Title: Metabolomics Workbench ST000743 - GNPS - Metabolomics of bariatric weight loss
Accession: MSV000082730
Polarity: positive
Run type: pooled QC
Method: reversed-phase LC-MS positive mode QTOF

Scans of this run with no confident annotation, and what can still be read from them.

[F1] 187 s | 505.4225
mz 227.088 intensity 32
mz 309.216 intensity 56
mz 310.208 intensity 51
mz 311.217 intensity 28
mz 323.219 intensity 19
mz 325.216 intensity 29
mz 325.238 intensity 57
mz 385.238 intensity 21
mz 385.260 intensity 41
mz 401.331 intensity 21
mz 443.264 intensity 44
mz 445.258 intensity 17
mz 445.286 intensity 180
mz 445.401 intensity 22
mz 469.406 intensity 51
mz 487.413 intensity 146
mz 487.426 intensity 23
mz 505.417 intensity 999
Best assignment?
Losses from the precursor: H2O to 487.413, C2H4O2 to 445.401. No formula scored well. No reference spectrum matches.

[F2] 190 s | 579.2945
mz 301.077 intensity 22
mz 301.143 intensity 999 C18H21O4+
mz 543.472 intensity 41
mz 561.487 intensity 177
Best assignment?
[2M+Na]+ of C16H22O4; probably Dibutyl phthalate, CCCCOC(=O)c1ccccc1C(=O)OCCCC or a near isomer. This ion alone may not settle the call. Confidence 0.84.

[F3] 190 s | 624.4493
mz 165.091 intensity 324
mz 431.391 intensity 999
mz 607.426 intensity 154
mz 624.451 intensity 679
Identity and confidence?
Candidate ion formulas, none certain: C32H66NO8S+ (score 0.10, explains 100%). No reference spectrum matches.

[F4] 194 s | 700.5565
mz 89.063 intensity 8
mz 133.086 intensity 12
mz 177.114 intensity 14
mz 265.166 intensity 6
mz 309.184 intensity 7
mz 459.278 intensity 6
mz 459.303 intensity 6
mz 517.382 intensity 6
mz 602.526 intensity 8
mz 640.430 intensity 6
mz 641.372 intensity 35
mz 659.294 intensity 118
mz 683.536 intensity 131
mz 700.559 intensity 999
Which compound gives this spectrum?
Best ion formula, uncertain: C36H78NO11+.

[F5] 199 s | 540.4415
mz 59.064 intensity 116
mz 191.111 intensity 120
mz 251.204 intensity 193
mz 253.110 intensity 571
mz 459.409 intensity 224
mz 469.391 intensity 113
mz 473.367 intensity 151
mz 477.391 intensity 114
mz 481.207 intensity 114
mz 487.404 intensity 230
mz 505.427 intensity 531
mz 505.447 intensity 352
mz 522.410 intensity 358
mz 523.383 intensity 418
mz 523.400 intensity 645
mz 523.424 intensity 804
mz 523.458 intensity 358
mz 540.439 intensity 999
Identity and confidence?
No formula scored well. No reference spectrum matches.

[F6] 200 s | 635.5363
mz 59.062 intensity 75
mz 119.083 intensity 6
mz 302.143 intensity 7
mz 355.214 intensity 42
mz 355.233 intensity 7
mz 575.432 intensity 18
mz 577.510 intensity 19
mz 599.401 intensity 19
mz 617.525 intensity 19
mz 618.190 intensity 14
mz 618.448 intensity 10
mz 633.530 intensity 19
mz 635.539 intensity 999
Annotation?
Best ion formula, uncertain: C38H71N2O5+. This ion alone may not settle the call.

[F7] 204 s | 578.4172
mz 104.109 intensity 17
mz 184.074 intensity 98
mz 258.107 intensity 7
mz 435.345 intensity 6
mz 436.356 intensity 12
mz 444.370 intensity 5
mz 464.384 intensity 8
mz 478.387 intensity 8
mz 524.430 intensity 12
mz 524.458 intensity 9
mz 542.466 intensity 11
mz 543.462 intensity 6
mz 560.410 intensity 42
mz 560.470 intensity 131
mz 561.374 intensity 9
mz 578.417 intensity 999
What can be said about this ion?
Best ion formula, uncertain: C30H61NO7P+.

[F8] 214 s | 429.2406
mz 59.062 intensity 18
mz 165.091 intensity 106 C10H13O2+
mz 179.113 intensity 6
mz 205.122 intensity 9 C13H17O2+
mz 362.320 intensity 12
mz 394.356 intensity 14
mz 394.392 intensity 9
mz 411.294 intensity 9
mz 412.363 intensity 13
mz 412.393 intensity 7
mz 429.239 intensity 999 C24H38KO4+ (precursor)
Identity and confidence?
Ion C24H38KO4+, likely [M+K]+ of C24H38O4; structure open. Likely class: Benzene and substituted derivatives. This ion alone may not settle the call. Confidence 0.76.

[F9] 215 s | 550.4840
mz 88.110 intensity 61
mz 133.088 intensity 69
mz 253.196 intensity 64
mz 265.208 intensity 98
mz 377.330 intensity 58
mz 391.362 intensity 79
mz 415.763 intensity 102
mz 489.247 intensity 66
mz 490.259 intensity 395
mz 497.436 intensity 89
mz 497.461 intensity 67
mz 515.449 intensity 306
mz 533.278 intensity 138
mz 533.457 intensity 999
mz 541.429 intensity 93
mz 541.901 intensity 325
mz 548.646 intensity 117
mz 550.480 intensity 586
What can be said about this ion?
Best ion formula, uncertain: C34H64NO4+.

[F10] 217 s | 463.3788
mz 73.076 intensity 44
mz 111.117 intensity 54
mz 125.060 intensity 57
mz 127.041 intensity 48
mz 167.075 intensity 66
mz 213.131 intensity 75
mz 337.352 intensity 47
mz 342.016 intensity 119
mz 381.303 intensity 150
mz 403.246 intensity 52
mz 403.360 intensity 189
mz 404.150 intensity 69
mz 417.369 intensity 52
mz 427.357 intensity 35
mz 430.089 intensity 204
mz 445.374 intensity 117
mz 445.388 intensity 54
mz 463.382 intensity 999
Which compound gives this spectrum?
Losses from the precursor: 2 H2O to 427.357. By mass alone: 111.117 C8H15+, 73.076 C3H9N2+. No formula scored well. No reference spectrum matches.

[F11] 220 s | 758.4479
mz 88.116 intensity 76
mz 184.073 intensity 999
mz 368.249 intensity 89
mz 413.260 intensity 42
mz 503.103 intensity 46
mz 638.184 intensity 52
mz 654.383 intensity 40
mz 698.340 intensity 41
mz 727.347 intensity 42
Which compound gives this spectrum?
Candidate ion formulas, none certain: C42H64NO11+ (score 0.24, explains 60%). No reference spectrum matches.

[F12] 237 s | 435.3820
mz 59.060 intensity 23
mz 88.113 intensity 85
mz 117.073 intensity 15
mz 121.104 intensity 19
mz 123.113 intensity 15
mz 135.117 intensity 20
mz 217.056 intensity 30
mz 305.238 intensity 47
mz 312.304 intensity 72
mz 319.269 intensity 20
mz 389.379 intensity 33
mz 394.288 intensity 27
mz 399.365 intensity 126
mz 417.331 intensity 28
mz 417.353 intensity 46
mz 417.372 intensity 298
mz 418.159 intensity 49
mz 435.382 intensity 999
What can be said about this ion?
Losses from the precursor: H2O to 417.372. By mass alone: 135.117 C10H15+, 88.113 C5H14N+, 59.060 C2H7N2+. No formula scored well. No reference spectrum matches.

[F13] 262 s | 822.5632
mz 184.072 intensity 185 C5H15NO4P+
mz 804.556 intensity 999 C46H79NO8P+ (H2O lost)
mz 822.567 intensity 908 C46H81NO9P+ (precursor)
What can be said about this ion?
Probably PC 38:6;O, C46H80NO9P, as [M+H]+. Confidence 0.82.

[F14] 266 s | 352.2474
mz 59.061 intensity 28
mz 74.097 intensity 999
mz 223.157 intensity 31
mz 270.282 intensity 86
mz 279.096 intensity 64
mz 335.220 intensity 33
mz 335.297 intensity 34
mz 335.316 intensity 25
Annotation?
By mass alone: 74.097 C4H12N+. Candidate ion formulas, none certain: C20H34NO4+ (score 0.47, explains 40%). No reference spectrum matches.

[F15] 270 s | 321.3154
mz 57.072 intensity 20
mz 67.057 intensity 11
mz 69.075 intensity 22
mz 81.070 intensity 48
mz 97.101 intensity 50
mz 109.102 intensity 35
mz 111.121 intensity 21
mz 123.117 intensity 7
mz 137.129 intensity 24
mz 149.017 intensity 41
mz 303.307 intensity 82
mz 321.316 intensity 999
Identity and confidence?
Composition C22H41O+; not identified further.
